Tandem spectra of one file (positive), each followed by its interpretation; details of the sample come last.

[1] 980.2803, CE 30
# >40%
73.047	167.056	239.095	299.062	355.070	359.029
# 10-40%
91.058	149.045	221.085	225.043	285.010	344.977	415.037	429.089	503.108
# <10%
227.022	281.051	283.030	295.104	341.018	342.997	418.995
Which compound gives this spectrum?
Likely siloxane background ion. Confidence 0.95. It comes off at 504 s.

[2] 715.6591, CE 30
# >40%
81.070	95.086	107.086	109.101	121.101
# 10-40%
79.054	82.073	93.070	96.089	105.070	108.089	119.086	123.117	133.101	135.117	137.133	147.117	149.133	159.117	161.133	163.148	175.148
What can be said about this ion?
Low-mass fragments fit 163.148 C12H19+, 161.133 C12H17+, 159.117 C12H15+, 149.133 C11H17+, 147.117 C11H15+, 137.133 C10H17+, 135.117 C10H15+, 133.101 C10H13+, 123.117 C9H15+, 121.101 C9H13+, 119.086 C9H11+, 109.101 C8H13+, 107.086 C8H11+, 105.070 C8H9+, 95.086 C7H11+, 93.070 C7H9+, 81.070 C6H9+, 79.054 C6H7+. Ranked ion formulas (unconfirmed): C47H87O4+ (score 0.22, explains 93%). It comes off at 505 s.

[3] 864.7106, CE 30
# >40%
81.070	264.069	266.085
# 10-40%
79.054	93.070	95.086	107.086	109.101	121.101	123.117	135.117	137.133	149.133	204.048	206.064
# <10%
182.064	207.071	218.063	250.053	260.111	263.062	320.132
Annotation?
Low-mass fragments fit 149.133 C11H17+, 137.133 C10H17+, 135.117 C10H15+, 123.117 C9H15+, 121.101 C9H13+, 109.101 C8H13+, 107.086 C8H11+, 95.086 C7H11+, 93.070 C7H9+, 81.070 C6H9+, 79.054 C6H7+. The spectrum may be mixed. It comes off at 508 s.

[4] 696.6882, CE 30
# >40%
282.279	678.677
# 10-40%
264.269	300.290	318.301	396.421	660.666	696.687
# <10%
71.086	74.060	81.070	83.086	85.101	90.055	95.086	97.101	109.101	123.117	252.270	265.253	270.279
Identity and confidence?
A weak lead: Cer 44:0;O3, C44H89NO4, [M+H]+. Confidence 0.67. It comes off at 508 s.
Annotated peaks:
m/z 71.086 C5H11+
m/z 81.070 C6H9+
m/z 95.086 C7H11+
m/z 264.269 C18H34N+
m/z 265.253 C18H33O+
m/z 282.279 C18H36NO+
m/z 300.290 C18H38NO2+
m/z 318.301 C18H40NO3+
m/z 396.421 C26H54NO+
m/z 660.666 C44H86NO2+
m/z 678.677 C44H88NO3+
m/z 696.687 C44H90NO4+ precursor

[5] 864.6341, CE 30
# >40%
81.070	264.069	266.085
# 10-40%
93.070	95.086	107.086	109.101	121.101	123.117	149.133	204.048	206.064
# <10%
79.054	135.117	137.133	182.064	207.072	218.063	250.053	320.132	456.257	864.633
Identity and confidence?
Low-mass fragments fit 149.133 C11H17+, 137.133 C10H17+, 135.117 C10H15+, 123.117 C9H15+, 121.101 C9H13+, 109.101 C8H13+, 107.086 C8H11+, 95.086 C7H11+, 93.070 C7H9+, 81.070 C6H9+, 79.054 C6H7+. It comes off at 509 s.

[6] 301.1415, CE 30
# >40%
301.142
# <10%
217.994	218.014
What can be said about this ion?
Best ion formula, uncertain: C16H22NaO4+. This scan alone may not settle the call. It comes off at 511 s.

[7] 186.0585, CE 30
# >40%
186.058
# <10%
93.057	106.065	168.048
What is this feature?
Best ion formula, uncertain: C8H12NO2S+. This spectrum alone may not be enough to confirm it. Confidence 0.81. It comes off at 514 s.
Annotated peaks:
m/z 93.057 C6H7N+•
m/z 106.065 C7H8N+
m/z 168.048 C8H10NOS+
m/z 186.058 C8H12NO2S+ precursor

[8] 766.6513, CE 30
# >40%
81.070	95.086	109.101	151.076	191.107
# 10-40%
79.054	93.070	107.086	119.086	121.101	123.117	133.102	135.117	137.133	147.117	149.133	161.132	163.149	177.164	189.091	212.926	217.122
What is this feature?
[M+NH4]+ of C53H80O2; best candidate, uncertain: Plastoquinone, CC(C)=CCCC(C)=CCCC(C)=CCCC(C)=CCCC(C)=CCCC(C)=CCCC(C)=CCCC(C)=CCCC(C)=CCC1=CC(=O)C(C)=C(C)C1=O. Likely class: Prenol lipids. Confidence 0.67. It comes off at 515 s.
Annotated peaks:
m/z 79.054 C6H7+
m/z 81.070 C6H9+
m/z 93.070 C7H9+
m/z 95.086 C7H11+
m/z 107.086 C8H11+
m/z 109.101 C8H13+
m/z 119.086 C9H11+
m/z 121.101 C9H13+
m/z 123.117 C9H15+
m/z 133.102 C10H13+
m/z 135.117 C10H15+
m/z 137.133 C10H17+
m/z 147.117 C11H15+
m/z 149.133 C11H17+
m/z 151.076 C9H11O2+
m/z 161.132 C12H17+
m/z 163.149 C12H19+
m/z 177.164 C13H21+
m/z 189.091 C12H13O2+
m/z 191.107 C12H15O2+
m/z 217.122 C14H17O2+
Possible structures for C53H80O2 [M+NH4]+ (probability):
Plastoquinone, CC(C)=CCCC(C)=CCCC(C)=CCCC(C)=CCCC(C)=CCCC(C)=CCCC(C)=CCCC(C)=CCCC(C)=CCC1=CC(=O)C(C)=C(C)C1=O, p=0.67
not listed, p=0.33

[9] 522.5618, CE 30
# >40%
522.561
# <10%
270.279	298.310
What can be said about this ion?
Ion C35H72NO+, likely [M+H]+ of C35H71NO; structure open. This scan alone may not settle the call. Confidence 0.72. It comes off at 515 s.
Annotated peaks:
m/z 270.279 C17H36NO+
m/z 298.310 C19H40NO+
m/z 522.561 C35H72NO+ precursor
Possible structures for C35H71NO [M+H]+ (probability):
N-octadecylheptadecanamide, CCCCCCCCCCCCCCCCCCNC(=O)CCCCCCCCCCCCCCCC, p=0.19
N-hexadecylnonadecanamide, CCCCCCCCCCCCCCCCCCC(=O)NCCCCCCCCCCCCCCCC, p=0.05
N-hexadecyl-N-octadecylformamide, CCCCCCCCCCCCCCCCCCN(C=O)CCCCCCCCCCCCCCCC, p=0.05
not listed, p=0.71

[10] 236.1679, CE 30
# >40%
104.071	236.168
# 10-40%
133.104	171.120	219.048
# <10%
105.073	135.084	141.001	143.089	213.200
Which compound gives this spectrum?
Ranked ion formulas (unconfirmed): C11H26NO2S+ (score 0.55, explains 64%). If C11H26NO2S+: main product ions: 171.120 C10H19S+, 135.084 C6H15OS+, 133.104 C7H17S+, 104.071 C4H10NO2+. It comes off at 516 s.

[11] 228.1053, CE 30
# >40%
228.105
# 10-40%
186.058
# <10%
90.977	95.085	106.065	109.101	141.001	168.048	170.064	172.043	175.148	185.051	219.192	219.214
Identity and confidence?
Precursor loses C3H6 to 186.058, C4H8 to 172.043. Ranked ion formulas (unconfirmed): C11H18NO2S+ (score 0.76, explains 79%). Top candidate: [M+H]+ of C11H17NO2S. If C11H18NO2S+: fragments: 186.058 C8H12NO2S+, 172.043 C7H10NO2S+, 170.064 C8H12NOS+, 168.048 C8H10NOS+, 141.001 C6H5O2S+, 109.101 C8H13+, 106.065 C7H8N+, 95.085 C7H11+. It comes off at 518 s.

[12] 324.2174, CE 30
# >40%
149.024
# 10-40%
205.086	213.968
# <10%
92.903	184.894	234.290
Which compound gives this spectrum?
Best ion formula, uncertain: C18H30NO4+. Likely class: Benzene and substituted derivatives. Confidence 0.73. It comes off at 519 s.
Annotated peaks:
m/z 149.024 C8H5O3+

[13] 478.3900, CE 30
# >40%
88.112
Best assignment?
Best ion formula, uncertain: C29H52NO4+. Likely class: Steroids and steroid derivatives. Confidence 0.85. It comes off at 520 s.
Annotated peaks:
m/z 88.112 C5H14N+

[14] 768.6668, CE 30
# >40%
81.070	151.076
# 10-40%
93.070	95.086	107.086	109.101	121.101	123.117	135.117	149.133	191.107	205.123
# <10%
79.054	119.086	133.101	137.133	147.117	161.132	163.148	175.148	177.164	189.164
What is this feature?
Ion C53H86NO2+, likely [M+NH4]+ of C53H82O2; structure open. Likely class: Prenol lipids. Confidence 0.75. It comes off at 523 s.
Annotated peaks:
m/z 79.054 C6H7+
m/z 81.070 C6H9+
m/z 93.070 C7H9+
m/z 95.086 C7H11+
m/z 107.086 C8H11+
m/z 109.101 C8H13+
m/z 119.086 C9H11+
m/z 121.101 C9H13+
m/z 123.117 C9H15+
m/z 133.101 C10H13+
m/z 135.117 C10H15+
m/z 137.133 C10H17+
m/z 147.117 C11H15+
m/z 149.133 C11H17+
m/z 151.076 C9H11O2+
m/z 161.132 C12H17+
m/z 163.148 C12H19+
m/z 175.148 C13H19+
m/z 177.164 C13H21+
m/z 189.164 C14H21+
m/z 191.107 C12H15O2+
m/z 205.123 C13H17O2+
Possible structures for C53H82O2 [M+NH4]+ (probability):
plastochromanol 8, CC(C)=CCCC(C)=CCCC(C)=CCCC(C)=CCCC(C)=CCCC(C)=CCCC(C)=CCCC(C)=CCCC1(C)CCc2cc(O)c(C)c(C)c2O1, p=0.25
plastoquinol-9, CC(C)=CCCC(C)=CCCC(C)=CCCC(C)=CCCC(C)=CCCC(C)=CCCC(C)=CCCC(C)=CCCC(C)=CCc1cc(O)c(C)c(C)c1O, p=0.22
not listed, p=0.53

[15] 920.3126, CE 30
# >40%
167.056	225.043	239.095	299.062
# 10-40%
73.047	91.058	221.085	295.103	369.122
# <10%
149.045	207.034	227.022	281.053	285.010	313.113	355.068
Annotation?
Likely siloxane background ion. Confidence 0.95. It comes off at 523 s.

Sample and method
Organism: Arabidopsis thaliana
Acquired on: Thermo Q Exactive HF hybrid Orbitrap
Material: plant tissue
Method: lipidomics, CSH C18, positive mode
Title: Arabidopsis Nit1 knockout metabolomics
